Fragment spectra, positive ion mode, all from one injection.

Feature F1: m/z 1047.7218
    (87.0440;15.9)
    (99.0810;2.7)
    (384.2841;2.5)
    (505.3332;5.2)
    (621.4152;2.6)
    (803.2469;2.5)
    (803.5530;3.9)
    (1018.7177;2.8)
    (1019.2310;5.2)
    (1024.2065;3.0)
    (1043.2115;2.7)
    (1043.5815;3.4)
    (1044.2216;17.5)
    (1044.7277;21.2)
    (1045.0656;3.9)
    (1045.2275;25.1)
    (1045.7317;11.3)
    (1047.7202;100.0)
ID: Low-mass fragments fit 99.0810 C6H11O+, 87.0440 C4H7O2+. No formula scored well. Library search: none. RT = 10.4 min

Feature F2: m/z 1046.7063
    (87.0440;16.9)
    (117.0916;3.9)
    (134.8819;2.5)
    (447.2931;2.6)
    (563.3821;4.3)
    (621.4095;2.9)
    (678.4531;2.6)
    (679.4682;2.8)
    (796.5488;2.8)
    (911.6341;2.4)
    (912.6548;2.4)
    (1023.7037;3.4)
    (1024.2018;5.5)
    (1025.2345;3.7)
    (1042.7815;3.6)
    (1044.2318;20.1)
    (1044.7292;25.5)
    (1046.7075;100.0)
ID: Low-mass fragments fit 117.0916 C6H13O2+, 87.0440 C4H7O2+. No formula scored well. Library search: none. RT = 10.5 min

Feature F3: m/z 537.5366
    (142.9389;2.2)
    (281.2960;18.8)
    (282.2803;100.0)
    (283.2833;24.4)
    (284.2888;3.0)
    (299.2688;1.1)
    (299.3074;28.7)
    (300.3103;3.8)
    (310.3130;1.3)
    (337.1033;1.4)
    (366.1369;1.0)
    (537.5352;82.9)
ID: The ion is C34H69N2O2+. This scan alone may not settle the call. RT = 10.5 min

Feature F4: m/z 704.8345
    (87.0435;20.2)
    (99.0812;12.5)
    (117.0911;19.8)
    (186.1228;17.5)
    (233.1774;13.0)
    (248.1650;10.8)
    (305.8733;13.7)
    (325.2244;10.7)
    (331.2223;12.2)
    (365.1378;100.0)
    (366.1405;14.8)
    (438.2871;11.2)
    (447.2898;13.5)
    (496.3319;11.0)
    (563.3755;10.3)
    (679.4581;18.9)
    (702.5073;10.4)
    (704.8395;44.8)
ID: Low-mass fragments fit 117.0911 C6H13O2+, 87.0435 C4H7O2+. No formula scored well. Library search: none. RT = 10.5 min

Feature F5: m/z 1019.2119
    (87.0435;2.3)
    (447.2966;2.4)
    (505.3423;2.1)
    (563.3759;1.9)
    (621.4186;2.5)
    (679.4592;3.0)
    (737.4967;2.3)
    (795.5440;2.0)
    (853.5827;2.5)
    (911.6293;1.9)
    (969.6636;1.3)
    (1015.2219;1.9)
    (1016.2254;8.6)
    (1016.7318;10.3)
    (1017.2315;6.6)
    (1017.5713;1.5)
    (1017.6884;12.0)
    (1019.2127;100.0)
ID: Low-mass fragments fit 87.0435 C4H7O2+. No formula scored well. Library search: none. RT = 10.3 min

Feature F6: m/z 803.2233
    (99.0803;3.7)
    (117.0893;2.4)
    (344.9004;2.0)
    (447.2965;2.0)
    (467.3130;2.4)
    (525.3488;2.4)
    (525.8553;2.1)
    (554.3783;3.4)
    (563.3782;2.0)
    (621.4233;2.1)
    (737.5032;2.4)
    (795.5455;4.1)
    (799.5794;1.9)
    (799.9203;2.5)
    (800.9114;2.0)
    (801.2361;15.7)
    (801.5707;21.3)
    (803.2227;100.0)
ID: Low-mass fragments fit 99.0803 C6H11O+. No formula scored well. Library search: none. RT = 10.4 min

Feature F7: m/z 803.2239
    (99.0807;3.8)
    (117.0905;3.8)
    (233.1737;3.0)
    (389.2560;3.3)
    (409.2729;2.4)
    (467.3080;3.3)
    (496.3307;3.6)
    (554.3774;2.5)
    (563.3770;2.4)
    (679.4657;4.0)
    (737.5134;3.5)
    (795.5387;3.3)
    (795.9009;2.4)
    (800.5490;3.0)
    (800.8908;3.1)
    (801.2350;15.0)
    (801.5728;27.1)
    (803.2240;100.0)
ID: Low-mass fragments fit 99.0807 C6H11O+. No formula scored well. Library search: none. RT = 10.3 min

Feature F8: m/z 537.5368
    (142.9415;1.7)
    (281.2953;18.1) "C18H37N2+"
    (282.2294;2.9)
    (282.2798;100.0) "C18H36NO+"
    (283.2832;15.8)
    (284.2873;2.2)
    (299.3052;19.3) "C18H39N2O+"
    (300.3101;3.5)
    (310.3123;1.8)
    (537.5364;52.9) "C34H69N2O2+ (precursor)"
ID: Tentatively N-[2-(hexadecanoylamino)ethyl]hexadecanamide, CCCCCCCCCCCCCCCC(=O)NCCNC(=O)CCCCCCCCCCCCCCC or a related isomer (C34H68N2O2, [M+H]+). Likely class: Fatty Acyls. RT = 10.5 min.
Structure candidates for C34H68N2O2 [M+H]+, most likely first: 68% N-[2-(hexadecanoylamino)ethyl]hexadecanamide, CCCCCCCCCCCCCCCC(=O)NCCNC(=O)CCCCCCCCCCCCCCC; 32% something else

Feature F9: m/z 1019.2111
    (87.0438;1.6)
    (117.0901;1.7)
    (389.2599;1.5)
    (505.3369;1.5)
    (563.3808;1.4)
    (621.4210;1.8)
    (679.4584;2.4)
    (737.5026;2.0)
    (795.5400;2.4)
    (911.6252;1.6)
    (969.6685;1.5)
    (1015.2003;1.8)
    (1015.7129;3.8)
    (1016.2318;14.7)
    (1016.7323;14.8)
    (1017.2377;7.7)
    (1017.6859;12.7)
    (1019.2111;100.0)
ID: Low-mass fragments fit 87.0438 C4H7O2+. No formula scored well. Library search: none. RT = 10.3 min

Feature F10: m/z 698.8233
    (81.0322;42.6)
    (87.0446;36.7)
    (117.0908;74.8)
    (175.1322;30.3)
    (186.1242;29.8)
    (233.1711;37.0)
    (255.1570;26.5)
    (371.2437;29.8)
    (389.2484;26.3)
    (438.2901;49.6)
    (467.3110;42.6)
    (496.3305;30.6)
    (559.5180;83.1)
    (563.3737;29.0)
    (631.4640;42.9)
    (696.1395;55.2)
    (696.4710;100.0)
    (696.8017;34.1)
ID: Low-mass fragments fit 117.0908 C6H13O2+, 87.0446 C4H7O2+. No formula scored well. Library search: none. RT = 10.5 min

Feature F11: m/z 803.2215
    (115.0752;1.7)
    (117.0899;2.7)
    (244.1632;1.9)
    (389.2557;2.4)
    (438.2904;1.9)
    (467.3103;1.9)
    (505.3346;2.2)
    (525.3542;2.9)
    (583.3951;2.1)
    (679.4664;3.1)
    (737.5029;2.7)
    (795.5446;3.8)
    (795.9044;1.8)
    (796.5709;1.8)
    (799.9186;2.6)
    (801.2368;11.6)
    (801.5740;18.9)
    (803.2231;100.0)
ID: Low-mass fragments fit 115.0752 C6H11O2+. No formula scored well. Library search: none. RT = 10.4 min

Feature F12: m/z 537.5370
    (142.9351;2.2)
    (190.1926;1.1)
    (254.2583;2.0)
    (281.2556;2.0)
    (281.2956;12.3) "C18H37N2+"
    (282.2802;100.0) "C18H36NO+"
    (283.2819;23.2)
    (284.2896;4.4)
    (299.3051;19.7) "C18H39N2O+"
    (300.3109;6.9)
    (310.3120;2.7)
    (537.5383;46.9) "C34H69N2O2+ (precursor)"
ID: Tentatively N-[2-(hexadecanoylamino)ethyl]hexadecanamide, CCCCCCCCCCCCCCCC(=O)NCCNC(=O)CCCCCCCCCCCCCCC or a related isomer (C34H68N2O2, [M+H]+). Likely class: Fatty Acyls. RT = 10.4 min.
Structure candidates for C34H68N2O2 [M+H]+, most likely first: 68% N-[2-(hexadecanoylamino)ethyl]hexadecanamide, CCCCCCCCCCCCCCCC(=O)NCCNC(=O)CCCCCCCCCCCCCCC; 32% something else

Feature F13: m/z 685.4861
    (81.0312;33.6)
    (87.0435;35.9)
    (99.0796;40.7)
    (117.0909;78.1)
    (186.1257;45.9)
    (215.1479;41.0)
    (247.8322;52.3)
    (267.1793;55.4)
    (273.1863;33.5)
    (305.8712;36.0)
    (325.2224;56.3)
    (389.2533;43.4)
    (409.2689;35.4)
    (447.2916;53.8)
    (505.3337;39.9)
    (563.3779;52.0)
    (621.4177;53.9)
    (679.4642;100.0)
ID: Low-mass fragments fit 117.0909 C6H13O2+, 87.0435 C4H7O2+. No formula scored well. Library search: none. RT = 10.3 min

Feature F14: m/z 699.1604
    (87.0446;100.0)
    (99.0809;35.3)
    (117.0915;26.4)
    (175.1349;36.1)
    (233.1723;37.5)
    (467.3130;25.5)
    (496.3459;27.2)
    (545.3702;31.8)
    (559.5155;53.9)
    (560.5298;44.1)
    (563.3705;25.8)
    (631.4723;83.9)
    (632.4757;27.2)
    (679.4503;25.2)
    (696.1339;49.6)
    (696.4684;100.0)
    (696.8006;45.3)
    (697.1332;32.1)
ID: Low-mass fragments fit 117.0915 C6H13O2+, 99.0809 C6H11O+, 87.0446 C4H7O2+. No formula scored well. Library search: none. RT = 10.5 min

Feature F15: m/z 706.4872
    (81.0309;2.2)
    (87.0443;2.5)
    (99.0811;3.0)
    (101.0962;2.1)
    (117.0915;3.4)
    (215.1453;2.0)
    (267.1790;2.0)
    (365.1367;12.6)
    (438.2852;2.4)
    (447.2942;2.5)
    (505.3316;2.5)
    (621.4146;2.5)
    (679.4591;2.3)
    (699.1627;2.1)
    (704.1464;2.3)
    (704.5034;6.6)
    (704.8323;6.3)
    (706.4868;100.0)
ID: Low-mass fragments fit 117.0915 C6H13O2+, 101.0962 C6H13O+, 99.0811 C6H11O+, 87.0443 C4H7O2+. No formula scored well. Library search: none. RT = 10.5 min

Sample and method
Organism or sample type: Homo sapiens
Acquired on: maXis
Study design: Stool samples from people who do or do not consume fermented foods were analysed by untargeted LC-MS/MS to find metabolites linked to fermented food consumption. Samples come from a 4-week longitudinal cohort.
This injection: material: feces
Title: Danone fermentation study
MassIVE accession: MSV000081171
